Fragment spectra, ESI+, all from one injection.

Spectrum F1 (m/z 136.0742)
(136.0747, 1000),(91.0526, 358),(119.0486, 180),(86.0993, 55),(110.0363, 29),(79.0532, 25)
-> Precursor loses CH3NO to 91.0526. Fragments with one fitting formula: 79.0532 C6H7+. No formula scored well. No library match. Retention 31 s.

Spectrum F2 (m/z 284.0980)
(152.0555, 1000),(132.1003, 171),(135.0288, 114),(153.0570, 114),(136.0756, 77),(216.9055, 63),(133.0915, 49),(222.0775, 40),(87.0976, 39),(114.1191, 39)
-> Likely formula C10H13N5O5 ([M+H]+, ion C10H14N5O5+). Estimated probability 0.81. Retention 31 s.
Annotated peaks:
135.0288 C5H3N4O+
152.0555 C5H6N5O+

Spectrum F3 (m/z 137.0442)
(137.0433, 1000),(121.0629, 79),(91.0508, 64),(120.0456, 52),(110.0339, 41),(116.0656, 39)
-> Best ion formula, uncertain: C4H9O5+. Retention 32 s.

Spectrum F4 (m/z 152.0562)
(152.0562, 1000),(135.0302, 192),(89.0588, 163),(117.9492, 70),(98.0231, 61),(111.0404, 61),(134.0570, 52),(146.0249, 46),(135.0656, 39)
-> Composition C5H6N5O+; not identified further. This scan alone may not settle the call. Retention 33 s.

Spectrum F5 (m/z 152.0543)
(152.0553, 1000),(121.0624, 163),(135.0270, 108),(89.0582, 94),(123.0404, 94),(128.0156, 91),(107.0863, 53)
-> Best ion formula, uncertain: C4H10NO5+. This scan alone may not settle the call. Retention 34 s.

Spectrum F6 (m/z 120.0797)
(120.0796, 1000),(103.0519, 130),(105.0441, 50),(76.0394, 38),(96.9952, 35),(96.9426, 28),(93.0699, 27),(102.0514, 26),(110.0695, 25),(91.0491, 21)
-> Precursor loses NH3 to 103.0519. Fragments with one fitting formula: 93.0699 C7H9+. No formula scored well. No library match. Retention 47 s.

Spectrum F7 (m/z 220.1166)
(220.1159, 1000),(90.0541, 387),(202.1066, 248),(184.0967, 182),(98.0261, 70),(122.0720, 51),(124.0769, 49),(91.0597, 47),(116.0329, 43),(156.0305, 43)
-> Best ion formula, uncertain: C9H18NO5+. Estimated probability 0.76. Retention 66 s.
Annotated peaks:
90.0541 C3H8NO2+
116.0329 C4H6NO3+
122.0720 C8H10O+•
202.1066 C9H16NO4+
220.1159 precursor
Chance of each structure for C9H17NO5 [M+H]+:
pantothenic acid, CC(C)(CO)C(O)C(=O)NCCC(=O)O (0.39)
not listed (0.61)

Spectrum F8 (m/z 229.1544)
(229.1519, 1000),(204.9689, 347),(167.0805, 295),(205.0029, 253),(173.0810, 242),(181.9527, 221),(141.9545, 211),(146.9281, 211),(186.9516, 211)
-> Composition C11H21N2O3+; not identified further. This scan alone may not settle the call. Much of the strong signal is not assigned to this ion. Retention 73 s.

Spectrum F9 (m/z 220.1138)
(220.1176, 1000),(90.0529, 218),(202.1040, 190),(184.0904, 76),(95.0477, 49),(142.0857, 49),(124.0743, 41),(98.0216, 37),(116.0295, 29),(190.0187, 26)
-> Precursor loses 2 H2O to 184.0904. No formula scored well. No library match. Retention 76 s.

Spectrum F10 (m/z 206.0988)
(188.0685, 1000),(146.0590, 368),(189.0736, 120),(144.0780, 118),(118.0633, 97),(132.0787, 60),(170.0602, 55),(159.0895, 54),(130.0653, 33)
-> Fragments with one fitting formula: 118.0633 C8H8N+. No formula scored well. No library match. Retention 104 s.

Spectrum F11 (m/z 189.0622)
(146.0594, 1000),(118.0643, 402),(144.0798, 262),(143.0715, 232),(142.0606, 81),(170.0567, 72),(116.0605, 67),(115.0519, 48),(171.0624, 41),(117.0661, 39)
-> Fragments with one fitting formula: 118.0643 C8H8N+. No formula scored well. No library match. Retention 107 s.

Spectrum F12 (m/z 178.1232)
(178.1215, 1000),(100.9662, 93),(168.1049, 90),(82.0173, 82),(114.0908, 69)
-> Best ion formula, uncertain: C11H16NO+. Retention 110 s.

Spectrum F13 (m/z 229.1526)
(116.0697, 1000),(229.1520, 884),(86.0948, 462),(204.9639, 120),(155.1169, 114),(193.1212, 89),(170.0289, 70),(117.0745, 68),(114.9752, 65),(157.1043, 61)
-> Fragments with one fitting formula: 155.1169 C8H15N2O+, 116.0697 C5H10NO2+, 86.0948 C5H12N+. Possible markers: 86.0948 (leucine or isoleucine immonium). No formula scored well. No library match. Retention 112 s.

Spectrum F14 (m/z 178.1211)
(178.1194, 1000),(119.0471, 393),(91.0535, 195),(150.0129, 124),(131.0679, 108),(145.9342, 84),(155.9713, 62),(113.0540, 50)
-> Best ion formula, uncertain: C9H17NNaO+. This scan alone may not settle the call. Retention 116 s.

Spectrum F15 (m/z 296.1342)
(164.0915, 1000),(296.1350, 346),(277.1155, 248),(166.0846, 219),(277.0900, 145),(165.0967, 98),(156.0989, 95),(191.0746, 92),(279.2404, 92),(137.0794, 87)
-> Tentatively n6-ethyladenosine, CCNc1ncnc2c1ncn2C1OC(CO)C(O)C1O or a related isomer (C12H17N5O4, [M+H]+). This scan alone may not settle the call. Estimated probability 0.60. Retention 121 s.
Annotated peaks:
137.0794 C5H13O4+
164.0915 C7H10N5+
166.0846 C9H12NO2+
191.0746 C5H11N4O4+
277.1155 C12H15N5O3+•
296.1350 precursor
Chance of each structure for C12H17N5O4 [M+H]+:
n6-ethyladenosine, CCNc1ncnc2c1ncn2C1OC(CO)C(O)C1O (0.23)
N6,N6-Dimethyladenosine, CN(C)c1ncnc2c1ncn2C1OC(CO)C(O)C1O (0.05)
not listed (0.72)

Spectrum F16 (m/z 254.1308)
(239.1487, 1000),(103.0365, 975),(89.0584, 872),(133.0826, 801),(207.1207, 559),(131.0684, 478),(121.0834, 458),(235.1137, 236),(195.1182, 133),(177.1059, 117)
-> Reads as magnesium adduct ion (MgC8H21N3O3Na+). Estimated probability 0.52. Retention 123 s.

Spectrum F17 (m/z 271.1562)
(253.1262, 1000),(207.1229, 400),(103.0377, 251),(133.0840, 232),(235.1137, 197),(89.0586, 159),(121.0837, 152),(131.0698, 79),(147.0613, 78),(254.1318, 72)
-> No formula scored well. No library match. Retention 123 s.

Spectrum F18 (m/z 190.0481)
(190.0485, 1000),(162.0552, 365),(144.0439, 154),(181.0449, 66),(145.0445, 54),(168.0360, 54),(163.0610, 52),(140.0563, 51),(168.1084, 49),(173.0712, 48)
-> No formula scored well. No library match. Retention 126 s.

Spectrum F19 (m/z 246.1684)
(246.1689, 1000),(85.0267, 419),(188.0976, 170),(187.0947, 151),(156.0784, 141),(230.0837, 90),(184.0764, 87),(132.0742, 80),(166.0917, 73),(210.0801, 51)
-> Composition C12H24NO4+; not identified further. This scan alone may not settle the call. Retention 131 s.

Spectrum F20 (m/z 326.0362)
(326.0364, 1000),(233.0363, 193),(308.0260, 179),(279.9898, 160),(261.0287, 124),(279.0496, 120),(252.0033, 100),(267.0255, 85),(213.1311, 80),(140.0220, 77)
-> Best ion formula, uncertain: C11H12N5O3S2+. This scan alone may not settle the call. Retention 133 s.

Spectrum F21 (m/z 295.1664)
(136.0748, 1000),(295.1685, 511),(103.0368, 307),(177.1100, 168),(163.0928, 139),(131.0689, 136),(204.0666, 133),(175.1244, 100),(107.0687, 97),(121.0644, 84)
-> Fragments with one fitting formula: 121.0644 C8H9O+, 107.0687 C4H11O3+. No formula scored well. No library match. Retention 137 s.

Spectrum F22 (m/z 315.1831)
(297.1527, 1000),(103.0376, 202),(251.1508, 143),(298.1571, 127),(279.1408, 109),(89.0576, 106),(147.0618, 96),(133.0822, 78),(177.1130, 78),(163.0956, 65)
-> Reads as magnesium adduct ion (MgC15H31O3S+). Estimated probability 0.50. Retention 138 s.

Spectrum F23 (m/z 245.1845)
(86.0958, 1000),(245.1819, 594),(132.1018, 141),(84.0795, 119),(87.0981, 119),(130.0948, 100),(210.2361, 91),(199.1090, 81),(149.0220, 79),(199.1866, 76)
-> Fragments with one fitting formula: 86.0958 C5H12N+, 84.0795 C5H10N+. Possible markers: 86.0958 (leucine or isoleucine immonium). Formula candidates: C12H25N2O3+ 0.10. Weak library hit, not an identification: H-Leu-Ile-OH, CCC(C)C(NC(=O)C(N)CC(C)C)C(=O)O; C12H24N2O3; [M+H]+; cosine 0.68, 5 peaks. Retention 142 s.

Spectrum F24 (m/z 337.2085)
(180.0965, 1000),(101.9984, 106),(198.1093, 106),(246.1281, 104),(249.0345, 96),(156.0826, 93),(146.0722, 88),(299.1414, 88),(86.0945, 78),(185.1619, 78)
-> Best ion formula, uncertain: C16H30N2NaO4+. This scan alone may not settle the call. Much of the strong signal is not assigned to this ion. Retention 146 s.

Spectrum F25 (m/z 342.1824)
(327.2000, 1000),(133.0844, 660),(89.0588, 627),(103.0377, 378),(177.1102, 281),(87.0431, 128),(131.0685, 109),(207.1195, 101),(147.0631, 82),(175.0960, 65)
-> Reads as magnesium adduct ion (MgC18H28N3S+). Estimated probability 0.64. Retention 149 s.

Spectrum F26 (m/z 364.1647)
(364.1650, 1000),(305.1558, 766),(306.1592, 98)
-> Best ion formula, uncertain: C21H22N3O3+. This scan alone may not settle the call. Retention 150 s.

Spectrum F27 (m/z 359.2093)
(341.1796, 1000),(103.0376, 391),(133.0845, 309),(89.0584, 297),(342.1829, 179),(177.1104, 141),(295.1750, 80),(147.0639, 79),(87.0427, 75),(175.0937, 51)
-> Reads as magnesium adduct ion (MgC17H35O4S+). Estimated probability 0.81. Retention 150 s.

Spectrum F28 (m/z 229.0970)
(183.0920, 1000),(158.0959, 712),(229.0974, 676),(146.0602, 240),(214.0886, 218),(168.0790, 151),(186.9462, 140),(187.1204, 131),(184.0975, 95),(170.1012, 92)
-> Fragments with one fitting formula: 170.1012 C6H12N5O+, 158.0959 C11H12N+. No formula scored well. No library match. Retention 151 s.

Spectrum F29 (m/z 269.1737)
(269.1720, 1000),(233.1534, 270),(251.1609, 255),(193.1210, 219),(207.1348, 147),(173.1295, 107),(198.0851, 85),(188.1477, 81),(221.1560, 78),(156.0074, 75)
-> Composition C15H25O4+; not identified further. This scan alone may not settle the call. Retention 154 s.

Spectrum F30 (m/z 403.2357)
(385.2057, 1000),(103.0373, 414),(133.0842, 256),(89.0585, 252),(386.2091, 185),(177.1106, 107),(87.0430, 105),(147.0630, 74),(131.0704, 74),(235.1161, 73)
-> Reads as magnesium adduct ion (MgC14H36N4O6Na+). Estimated probability 0.73. Retention 157 s.

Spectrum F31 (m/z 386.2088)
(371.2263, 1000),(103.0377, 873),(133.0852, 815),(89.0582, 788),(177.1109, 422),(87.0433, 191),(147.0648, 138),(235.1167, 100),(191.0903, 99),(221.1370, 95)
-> Reads as magnesium adduct ion (MgC13H34N2O9+). Estimated probability 0.74. Retention 157 s.

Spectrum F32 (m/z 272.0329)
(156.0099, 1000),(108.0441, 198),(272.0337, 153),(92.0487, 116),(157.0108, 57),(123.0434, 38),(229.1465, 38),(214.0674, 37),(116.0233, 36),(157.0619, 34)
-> Formula candidates: C9H10N3O5S+ 0.61. Top candidate: [M+H]+ of C9H9N3O5S. Under C9H10N3O5S+: fragment formulas: 156.0099 C6H6NO2S+, 108.0441 C6H6NO+, 92.0487 C6H6N+. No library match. Retention 160 s.

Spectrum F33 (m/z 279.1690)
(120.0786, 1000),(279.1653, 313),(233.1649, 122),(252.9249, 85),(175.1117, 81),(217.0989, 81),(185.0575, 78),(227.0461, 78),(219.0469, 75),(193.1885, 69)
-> Composition C15H23N2O3+; not identified further. This scan alone may not settle the call. Retention 161 s.

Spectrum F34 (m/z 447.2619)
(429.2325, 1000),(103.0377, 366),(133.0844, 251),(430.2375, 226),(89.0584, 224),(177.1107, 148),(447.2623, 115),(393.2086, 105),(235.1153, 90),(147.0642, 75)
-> Fragments with one fitting formula: 103.0377 C4H7O3+, 89.0584 C4H9O2+. Possible markers: 89.0584 (polyethylene glycol unit). No formula scored well. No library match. Retention 163 s.

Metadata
Organism or sample type: Homo sapiens
MS platform: maXis
Study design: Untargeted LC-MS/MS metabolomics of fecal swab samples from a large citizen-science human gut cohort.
Clinical group: unhealthy (not otherwise specified)
Material: feces
Extract: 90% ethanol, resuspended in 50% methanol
Study: AmericanGut3K dataset
Keywords: Fecal
